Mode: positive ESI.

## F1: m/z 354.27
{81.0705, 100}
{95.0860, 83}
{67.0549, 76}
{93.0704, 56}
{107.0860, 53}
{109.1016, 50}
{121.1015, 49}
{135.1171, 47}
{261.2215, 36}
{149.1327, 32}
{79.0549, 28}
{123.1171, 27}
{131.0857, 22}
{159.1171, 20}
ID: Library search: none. No confident formula. Low-mass fragments fit 149.1327 C11H17+, 131.0857 C10H11+, 123.1171 C9H15+, 109.1016 C8H13+, 107.0860 C8H11+, 95.0860 C7H11+, 93.0704 C7H9+, 81.0705 C6H9+, 79.0549 C6H7+, 67.0549 C5H7+. Retention 6.5 min.

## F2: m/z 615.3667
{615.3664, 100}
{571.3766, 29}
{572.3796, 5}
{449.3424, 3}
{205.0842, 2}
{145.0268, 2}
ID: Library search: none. No confident formula. Retention 6.6 min.

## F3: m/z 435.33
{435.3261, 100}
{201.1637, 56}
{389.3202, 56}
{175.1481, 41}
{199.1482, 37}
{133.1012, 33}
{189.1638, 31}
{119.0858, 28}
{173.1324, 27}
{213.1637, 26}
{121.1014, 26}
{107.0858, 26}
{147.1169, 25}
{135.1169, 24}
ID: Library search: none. No confident formula. Low-mass fragments fit 173.1324 C13H17+, 147.1169 C11H15+, 119.0858 C9H11+, 107.0858 C8H11+. Retention 6.6 min.

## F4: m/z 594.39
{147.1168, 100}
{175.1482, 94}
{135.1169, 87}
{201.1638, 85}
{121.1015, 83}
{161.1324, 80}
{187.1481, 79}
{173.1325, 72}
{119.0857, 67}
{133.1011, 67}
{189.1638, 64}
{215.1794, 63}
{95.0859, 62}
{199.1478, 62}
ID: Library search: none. No confident formula. Low-mass fragments fit 173.1325 C13H17+, 161.1324 C12H17+, 147.1168 C11H15+, 119.0857 C9H11+, 95.0859 C7H11+. Retention 6.6 min.

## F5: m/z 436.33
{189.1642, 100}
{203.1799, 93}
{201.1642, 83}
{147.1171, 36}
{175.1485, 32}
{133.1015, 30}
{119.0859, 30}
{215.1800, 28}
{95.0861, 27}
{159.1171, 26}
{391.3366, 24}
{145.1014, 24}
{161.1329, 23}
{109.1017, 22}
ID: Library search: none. No confident formula. Low-mass fragments fit 161.1329 C12H17+, 159.1171 C12H15+, 147.1171 C11H15+, 145.1014 C11H13+, 119.0859 C9H11+, 109.1017 C8H13+, 95.0861 C7H11+. Retention 6.6 min.

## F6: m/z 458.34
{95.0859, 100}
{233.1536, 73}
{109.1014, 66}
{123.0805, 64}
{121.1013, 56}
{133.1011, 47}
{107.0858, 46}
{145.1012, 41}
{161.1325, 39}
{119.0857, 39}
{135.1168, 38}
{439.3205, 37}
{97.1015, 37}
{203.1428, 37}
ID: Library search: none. No confident formula. Low-mass fragments fit 161.1325 C12H17+, 145.1012 C11H13+, 119.0857 C9H11+, 109.1014 C8H13+, 107.0858 C8H11+, 97.1015 C7H13+, 95.0859 C7H11+. Retention 6.7 min.

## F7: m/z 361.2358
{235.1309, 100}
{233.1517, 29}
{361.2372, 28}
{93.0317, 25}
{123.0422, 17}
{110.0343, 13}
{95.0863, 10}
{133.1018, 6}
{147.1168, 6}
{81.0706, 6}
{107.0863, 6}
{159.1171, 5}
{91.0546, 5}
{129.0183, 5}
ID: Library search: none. No confident formula. Low-mass fragments fit 159.1171 C12H15+, 147.1168 C11H15+, 110.0343 C4H4N3O+, 107.0863 C8H11+, 95.0863 C7H11+, 91.0546 C7H7+, 81.0706 C6H9+. Retention 6.7 min.

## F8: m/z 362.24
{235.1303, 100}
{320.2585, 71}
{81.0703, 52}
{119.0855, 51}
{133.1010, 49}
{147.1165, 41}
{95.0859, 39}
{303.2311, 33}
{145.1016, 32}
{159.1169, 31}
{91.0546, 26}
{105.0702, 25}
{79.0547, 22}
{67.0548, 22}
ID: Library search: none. No confident formula. Low-mass fragments fit 159.1169 C12H15+, 147.1165 C11H15+, 145.1016 C11H13+, 119.0855 C9H11+, 105.0702 C8H9+, 95.0859 C7H11+, 91.0546 C7H7+, 81.0703 C6H9+, 79.0547 C6H7+, 67.0548 C5H7+. Retention 6.7 min.

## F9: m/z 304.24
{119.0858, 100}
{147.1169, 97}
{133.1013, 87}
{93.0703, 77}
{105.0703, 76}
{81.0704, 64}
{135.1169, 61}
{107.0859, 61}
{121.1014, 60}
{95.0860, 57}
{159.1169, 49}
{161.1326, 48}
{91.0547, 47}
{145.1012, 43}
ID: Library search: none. No confident formula. Low-mass fragments fit 161.1326 C12H17+, 159.1169 C12H15+, 147.1169 C11H15+, 145.1012 C11H13+, 119.0858 C9H11+, 107.0859 C8H11+, 105.0703 C8H9+, 95.0860 C7H11+, 93.0703 C7H9+, 91.0547 C7H7+, 81.0704 C6H9+. Retention 6.7 min.

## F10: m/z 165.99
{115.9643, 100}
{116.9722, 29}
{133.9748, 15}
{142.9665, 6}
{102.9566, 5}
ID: Reads as inorganic or metal-containing ion. (p = 0.80). Retention 6.7 min.

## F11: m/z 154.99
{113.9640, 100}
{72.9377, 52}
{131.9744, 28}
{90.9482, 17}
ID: Reads as inorganic or metal-containing ion. (p = 0.80). Retention 6.7 min.

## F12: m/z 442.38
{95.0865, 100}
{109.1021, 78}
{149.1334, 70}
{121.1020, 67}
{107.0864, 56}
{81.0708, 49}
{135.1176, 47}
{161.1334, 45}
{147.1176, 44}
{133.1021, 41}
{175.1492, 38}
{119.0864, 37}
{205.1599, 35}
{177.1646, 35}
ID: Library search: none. No confident formula. Low-mass fragments fit 161.1334 C12H17+, 149.1334 C11H17+, 147.1176 C11H15+, 119.0864 C9H11+, 109.1021 C8H13+, 107.0864 C8H11+, 95.0865 C7H11+, 81.0708 C6H9+. Retention 6.7 min.

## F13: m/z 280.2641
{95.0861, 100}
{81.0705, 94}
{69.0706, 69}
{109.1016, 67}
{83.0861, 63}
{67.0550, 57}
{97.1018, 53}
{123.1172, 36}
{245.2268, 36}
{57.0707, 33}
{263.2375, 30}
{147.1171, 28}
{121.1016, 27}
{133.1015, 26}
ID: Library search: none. No confident formula. Low-mass fragments fit 123.1172 C9H15+, 109.1016 C8H13+, 97.1018 C7H13+, 95.0861 C7H11+, 83.0861 C6H11+, 81.0705 C6H9+, 69.0706 C5H9+, 67.0550 C5H7+, 57.0707 C4H9+. Retention 6.8 min.

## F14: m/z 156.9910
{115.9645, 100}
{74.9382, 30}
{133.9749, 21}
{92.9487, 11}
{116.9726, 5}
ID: Reads as inorganic or metal-containing ion. (p = 0.80). Retention 6.8 min.

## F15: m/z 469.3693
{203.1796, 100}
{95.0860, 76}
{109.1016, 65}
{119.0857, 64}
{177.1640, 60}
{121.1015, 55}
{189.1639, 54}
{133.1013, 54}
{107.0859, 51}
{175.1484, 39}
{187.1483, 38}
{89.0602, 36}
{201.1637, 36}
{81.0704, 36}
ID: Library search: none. No confident formula. Low-mass fragments fit 119.0857 C9H11+, 109.1016 C8H13+, 107.0859 C8H11+, 95.0860 C7H11+, 89.0602 C4H9O2+, 81.0704 C6H9+. Retention 6.8 min.

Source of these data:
Source: Euphorbiaceae
Acquired on: Q-Exactive Plus
Preparation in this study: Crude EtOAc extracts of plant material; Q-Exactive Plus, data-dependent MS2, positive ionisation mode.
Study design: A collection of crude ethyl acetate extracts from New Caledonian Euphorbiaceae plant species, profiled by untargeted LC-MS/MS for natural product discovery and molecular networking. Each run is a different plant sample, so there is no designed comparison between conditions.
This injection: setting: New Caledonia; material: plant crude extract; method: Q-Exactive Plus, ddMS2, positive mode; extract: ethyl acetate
Project: New Caledonian Euphorbiaceae part1
